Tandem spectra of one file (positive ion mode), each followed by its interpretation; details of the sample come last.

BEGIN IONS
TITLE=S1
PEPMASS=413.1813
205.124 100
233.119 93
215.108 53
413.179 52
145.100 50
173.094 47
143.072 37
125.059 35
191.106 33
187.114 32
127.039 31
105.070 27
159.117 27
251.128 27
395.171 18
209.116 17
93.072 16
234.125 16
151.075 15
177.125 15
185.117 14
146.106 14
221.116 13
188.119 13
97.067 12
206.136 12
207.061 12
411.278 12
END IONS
The ion is C20H29O9+. Elutes at 3.8 min.

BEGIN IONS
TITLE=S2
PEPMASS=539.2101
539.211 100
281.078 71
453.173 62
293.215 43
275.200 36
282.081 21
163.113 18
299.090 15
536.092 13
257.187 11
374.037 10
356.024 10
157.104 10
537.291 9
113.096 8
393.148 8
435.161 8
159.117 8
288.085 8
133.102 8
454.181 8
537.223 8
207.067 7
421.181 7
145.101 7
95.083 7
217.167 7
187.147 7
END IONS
Fragments with one fitting formula: 159.117 C12H15+, 145.101 C11H13+, 113.096 C7H13O+. Elutes at 3.8 min.

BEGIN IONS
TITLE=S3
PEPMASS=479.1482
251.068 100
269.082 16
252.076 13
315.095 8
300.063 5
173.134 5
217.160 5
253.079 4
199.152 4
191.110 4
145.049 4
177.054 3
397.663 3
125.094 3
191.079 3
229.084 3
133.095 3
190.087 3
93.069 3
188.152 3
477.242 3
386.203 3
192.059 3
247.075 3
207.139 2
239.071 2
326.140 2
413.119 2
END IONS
The ion is C28H24NaO6+. A better scan would help confirm this. Estimated probability 0.96. Elutes at 3.9 min.
Fragment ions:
251.068: C14H12NaO3+
252.076: C14H13NaO3+•

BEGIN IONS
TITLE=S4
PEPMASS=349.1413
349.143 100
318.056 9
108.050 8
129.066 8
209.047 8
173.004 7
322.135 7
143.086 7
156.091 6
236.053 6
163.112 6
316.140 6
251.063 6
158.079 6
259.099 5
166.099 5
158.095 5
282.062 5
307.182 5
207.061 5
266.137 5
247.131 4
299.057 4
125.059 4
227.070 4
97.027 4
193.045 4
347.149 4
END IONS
The ion is C20H22NaO4+. Another ion of the same compound would help confirm this. Elutes at 3.9 min.

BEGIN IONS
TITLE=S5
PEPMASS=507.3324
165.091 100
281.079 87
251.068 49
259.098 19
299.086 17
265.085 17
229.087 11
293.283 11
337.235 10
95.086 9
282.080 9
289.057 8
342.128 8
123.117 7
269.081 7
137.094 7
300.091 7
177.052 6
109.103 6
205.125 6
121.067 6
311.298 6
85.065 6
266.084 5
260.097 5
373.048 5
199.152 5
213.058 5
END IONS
Best ion formula, uncertain: C29H47O7+. A better scan would help confirm this. Elutes at 4.0 min.

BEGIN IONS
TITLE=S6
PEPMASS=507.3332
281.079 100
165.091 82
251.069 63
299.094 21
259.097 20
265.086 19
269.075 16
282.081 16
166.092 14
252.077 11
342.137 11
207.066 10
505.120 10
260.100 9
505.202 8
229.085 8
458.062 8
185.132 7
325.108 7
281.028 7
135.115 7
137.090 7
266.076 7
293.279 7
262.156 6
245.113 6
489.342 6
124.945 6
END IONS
The ion is C29H47O7+. A better scan would help confirm this. Estimated probability 0.92. Elutes at 4.0 min.
Fragment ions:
165.091: C10H13O2+
185.132: C14H17+
229.085: C14H13O3+
251.069: C16H11O3+
252.077: C16H12O3+•
259.097: C15H15O4+
265.086: C17H13O3+

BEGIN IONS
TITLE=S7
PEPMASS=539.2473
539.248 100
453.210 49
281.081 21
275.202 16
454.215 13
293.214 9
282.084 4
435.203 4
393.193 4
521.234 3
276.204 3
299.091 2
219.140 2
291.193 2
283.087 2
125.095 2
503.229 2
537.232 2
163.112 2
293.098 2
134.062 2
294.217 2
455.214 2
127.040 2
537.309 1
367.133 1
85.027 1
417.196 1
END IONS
Best ion formula, uncertain: C25H40NaO11+. A better scan would help confirm this. Estimated probability 0.69. Elutes at 4.0 min.
Fragment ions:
281.081: C17H13O4+
435.203: C23H31O8+
521.234: C25H38NaO10+
539.248: precursor

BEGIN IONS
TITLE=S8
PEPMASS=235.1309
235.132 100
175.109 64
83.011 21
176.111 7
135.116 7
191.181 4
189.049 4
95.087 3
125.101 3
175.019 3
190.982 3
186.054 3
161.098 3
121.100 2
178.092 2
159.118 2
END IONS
Best ion formula, uncertain: C12H20NaO3+. A better scan would help confirm this. Estimated probability 0.83. Elutes at 4.0 min.
Chance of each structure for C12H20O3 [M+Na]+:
C=C1CCC(C(C)(C)OC(C)=O)CC1O: 0.07
CC(=O)OC(C)(C)C1CCC2(C)OC2C1: 0.04
not listed: 0.89
Fragment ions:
83.011: C2H4NaO2+
135.116: C10H15+
175.109: C10H16NaO+
235.132: precursor

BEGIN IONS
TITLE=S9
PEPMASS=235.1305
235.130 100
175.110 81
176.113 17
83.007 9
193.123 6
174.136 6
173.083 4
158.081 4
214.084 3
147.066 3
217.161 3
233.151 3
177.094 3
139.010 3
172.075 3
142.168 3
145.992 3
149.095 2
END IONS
Best ion formula, uncertain: C12H20NaO3+. Estimated probability 0.84. Elutes at 4.0 min.
Chance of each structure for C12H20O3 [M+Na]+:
C=C1CCC(C(C)(C)OC(C)=O)CC1O: 0.10
CC(=O)OC(C)(C)C1CCC2(C)OC2C1: 0.06
CC(=O)OC(C)(C)CCC=C(C)C1CO1 (in silico): 0.03
not listed: 0.81
Fragment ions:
175.110: C10H16NaO+
193.123: C12H17O2+
235.130: precursor

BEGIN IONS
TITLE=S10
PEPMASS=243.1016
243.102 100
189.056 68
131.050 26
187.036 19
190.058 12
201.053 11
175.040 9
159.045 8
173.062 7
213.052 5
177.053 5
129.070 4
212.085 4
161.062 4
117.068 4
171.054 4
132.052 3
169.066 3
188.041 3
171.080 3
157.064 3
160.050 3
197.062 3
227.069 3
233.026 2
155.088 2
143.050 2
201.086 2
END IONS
The ion is C15H15O3+. A better scan would help confirm this. Elutes at 4.1 min.

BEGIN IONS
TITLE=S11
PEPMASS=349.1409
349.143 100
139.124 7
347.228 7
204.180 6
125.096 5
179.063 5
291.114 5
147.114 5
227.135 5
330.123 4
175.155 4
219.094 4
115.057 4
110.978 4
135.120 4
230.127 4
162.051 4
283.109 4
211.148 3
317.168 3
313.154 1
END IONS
Best ion formula, uncertain: C20H22NaO4+. Another ion of the same compound would help confirm this. Elutes at 4.1 min.

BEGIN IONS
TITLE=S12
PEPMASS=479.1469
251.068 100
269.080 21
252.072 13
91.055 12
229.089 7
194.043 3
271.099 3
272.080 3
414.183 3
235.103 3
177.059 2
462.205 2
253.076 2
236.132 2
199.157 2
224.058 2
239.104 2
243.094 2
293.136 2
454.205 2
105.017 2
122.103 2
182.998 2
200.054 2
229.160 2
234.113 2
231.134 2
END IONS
Best ion formula, uncertain: C28H24NaO6+. A better scan would help confirm this. Estimated probability 0.88. Elutes at 4.1 min.
Fragment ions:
251.068: C14H12NaO3+

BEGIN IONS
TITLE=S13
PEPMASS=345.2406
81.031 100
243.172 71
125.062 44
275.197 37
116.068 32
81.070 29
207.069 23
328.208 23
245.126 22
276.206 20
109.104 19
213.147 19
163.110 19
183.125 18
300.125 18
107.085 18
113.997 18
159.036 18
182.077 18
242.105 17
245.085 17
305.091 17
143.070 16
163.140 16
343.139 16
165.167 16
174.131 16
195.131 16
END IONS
Best ion formula, uncertain: C20H34NaO3+. A better scan would help confirm this. Some main peaks are unassigned, so the spectrum may be mixed. Elutes at 4.1 min.

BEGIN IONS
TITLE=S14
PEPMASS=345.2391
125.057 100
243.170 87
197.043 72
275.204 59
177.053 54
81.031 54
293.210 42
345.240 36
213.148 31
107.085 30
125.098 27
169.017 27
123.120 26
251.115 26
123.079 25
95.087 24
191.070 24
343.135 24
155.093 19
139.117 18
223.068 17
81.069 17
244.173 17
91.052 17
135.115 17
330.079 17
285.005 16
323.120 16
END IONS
Best ion formula, uncertain: C20H34NaO3+. A better scan would help confirm this. Elutes at 4.2 min.

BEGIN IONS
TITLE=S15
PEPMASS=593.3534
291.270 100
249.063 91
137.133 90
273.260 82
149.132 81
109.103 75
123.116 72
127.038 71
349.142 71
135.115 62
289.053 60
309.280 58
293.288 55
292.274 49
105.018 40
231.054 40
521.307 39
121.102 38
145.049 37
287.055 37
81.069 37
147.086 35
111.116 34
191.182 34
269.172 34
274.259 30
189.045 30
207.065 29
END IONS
Best ion formula, uncertain: C29H53O12+. A better scan would help confirm this. Elutes at 4.2 min.

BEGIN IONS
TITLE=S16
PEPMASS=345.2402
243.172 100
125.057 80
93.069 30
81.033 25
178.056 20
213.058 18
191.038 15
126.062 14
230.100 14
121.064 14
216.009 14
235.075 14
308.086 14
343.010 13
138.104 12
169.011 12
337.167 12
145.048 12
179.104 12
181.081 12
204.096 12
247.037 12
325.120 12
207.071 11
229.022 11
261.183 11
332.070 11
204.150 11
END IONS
Best ion formula, uncertain: C20H34NaO3+. Elutes at 4.2 min.

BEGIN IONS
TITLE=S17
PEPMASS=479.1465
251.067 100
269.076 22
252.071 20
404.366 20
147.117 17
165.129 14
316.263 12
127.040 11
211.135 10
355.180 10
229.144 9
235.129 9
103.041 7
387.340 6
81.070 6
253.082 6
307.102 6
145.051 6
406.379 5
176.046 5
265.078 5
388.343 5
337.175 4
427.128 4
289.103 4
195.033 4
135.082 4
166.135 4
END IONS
Best ion formula, uncertain: C28H24NaO6+. A better scan would help confirm this. Estimated probability 0.90. Elutes at 4.2 min.
Fragment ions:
81.070: C6H9+
147.117: C11H15+
251.067: C14H12NaO3+

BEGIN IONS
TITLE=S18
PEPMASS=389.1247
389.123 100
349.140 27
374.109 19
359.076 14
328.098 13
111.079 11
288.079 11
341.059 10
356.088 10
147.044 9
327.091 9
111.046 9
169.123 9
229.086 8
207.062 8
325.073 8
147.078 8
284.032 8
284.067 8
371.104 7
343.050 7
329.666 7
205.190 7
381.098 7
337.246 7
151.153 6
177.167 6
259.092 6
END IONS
The ion is C20H21O8+. A better scan would help confirm this. Elutes at 4.2 min.

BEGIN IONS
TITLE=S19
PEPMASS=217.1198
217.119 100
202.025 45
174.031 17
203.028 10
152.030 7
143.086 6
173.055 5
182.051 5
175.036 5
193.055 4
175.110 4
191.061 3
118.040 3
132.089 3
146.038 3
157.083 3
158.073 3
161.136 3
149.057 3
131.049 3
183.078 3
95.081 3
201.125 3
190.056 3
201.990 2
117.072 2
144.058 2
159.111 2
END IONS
The ion is C12H18NaO2+. Another ion of the same compound would help confirm this. Elutes at 4.3 min.

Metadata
Source: Citrus sinensis
Mass spectrometer: maXis 4G
Preparation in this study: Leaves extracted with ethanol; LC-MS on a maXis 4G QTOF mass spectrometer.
Extract: ethanol
Method: maXis 4G LC-MS
Material: leaf
Study: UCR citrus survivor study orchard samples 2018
